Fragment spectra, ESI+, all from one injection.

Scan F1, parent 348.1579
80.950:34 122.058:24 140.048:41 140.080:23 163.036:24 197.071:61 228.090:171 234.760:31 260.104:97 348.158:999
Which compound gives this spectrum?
Best ion formula, uncertain: C20H23NNaO3+. Retention time: 5.2 min.

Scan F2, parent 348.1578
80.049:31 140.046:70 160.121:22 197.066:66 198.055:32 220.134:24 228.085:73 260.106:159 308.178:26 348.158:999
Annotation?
Ion C20H23NNaO3+, likely [M+Na]+ of C20H23NO3; structure open. Retention time: 5.0 min.

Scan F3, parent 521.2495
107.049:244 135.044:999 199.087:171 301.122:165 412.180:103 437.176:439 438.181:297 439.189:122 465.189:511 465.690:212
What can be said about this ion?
Small ions: 107.049 C7H7O+. Formula: undetermined. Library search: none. Retention time: 5.5 min.

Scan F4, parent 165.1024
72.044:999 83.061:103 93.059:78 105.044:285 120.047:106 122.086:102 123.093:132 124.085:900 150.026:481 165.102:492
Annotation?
Tentatively Fenuron, CN(C)C(=O)Nc1ccccc1 or a related isomer (C9H12N2O, [M+H]+). Retention time: 5.9 min.

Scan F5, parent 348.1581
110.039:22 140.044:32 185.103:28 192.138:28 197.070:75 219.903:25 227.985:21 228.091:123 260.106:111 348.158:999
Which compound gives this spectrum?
Best ion formula, uncertain: C20H23NNaO3+. Retention time: 5.0 min.

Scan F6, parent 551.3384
107.086:371[C8H11+] 109.101:508[C8H13+] 135.118:387[C10H15+] 153.128:384[C10H17O+] 189.055:490[C11H9O3+] 225.091:927[C15H13O2+] 243.102:999[C15H15O3+] 245.116:501 307.229:319 551.341:998[precursor]
Best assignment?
Ion C34H47O6+, likely [M+H]+ of C34H46O6; structure open. Retention time: 4.9 min.

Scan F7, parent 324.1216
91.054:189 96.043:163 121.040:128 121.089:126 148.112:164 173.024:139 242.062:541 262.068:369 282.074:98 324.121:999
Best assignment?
Best ion formula, uncertain: C17H17F3NO2+. Retention time: 5.8 min.

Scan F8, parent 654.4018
98.060:606[C5H8NO+] 143.085:553[C11H11+] 145.065:626[C10H9O+] 171.117:520[C13H15+] 199.112:999[C14H15O+] 213.128:697[C15H17O+] 218.154:820[C14H20NO+] 430.276:557[C29H36NO2+] 510.288:507[C30H40NO6+ (C8H16O2 lost)] 512.304:529
Annotation?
Tentatively CCC1=CC2C(=O)OC3CC(CC=C(C)CC(C)C=CC=C4COC(C1O)C42O)OC1(CC(=NOC)C(C)C(C(C)=CC(C)C)O1)C3 or a related isomer (C38H55NO8, [M+H]+). Retention time: 4.9 min.
Chance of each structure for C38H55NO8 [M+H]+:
- CON=C1CC2(CC3CC(CC=C(C)CC(C)C=CC=C4COC5C(OC)C(C)=CC(C(=O)O3)C45O)O2)OC(C(C)=CC(C)C)C1C, p=0.26
- CCC1C(=NOC)CC2(CC3CC(CC=C(C)CC(C)C=CC=C4COC5C(O)C(C)=CC(C(=O)O3)C45O)O2)OC1C(C)=CC(C)C, p=0.11
- CCC1=CC2C(=O)OC3CC(CC=C(C)CC(C)C=CC=C4COC(C1O)C42O)OC1(CC(=NOC)C(C)C(C(C)=CC(C)C)O1)C3, p=0.10
- CCC(C)C=C(C)C1OC2(CC(=NOC)C1C)CC1CC(CC=C(C)CC(C)C=CC=C3COC4C(O)C(C)=CC(C(=O)O1)C34O)O2, p=0.09
- something else, p=0.44

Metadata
Instrument: maXis
Method: LC-MS/MS, qTOF maXis II HD
Material: pesticide standard mix 4
Run type: standard
Dataset: Pesticide standards on the qTOF Maxis II HD in positive and negative ionisation mode. Collected for the EU project 3D-Plant2Cells
Tags: Standards, Pesticides
Repository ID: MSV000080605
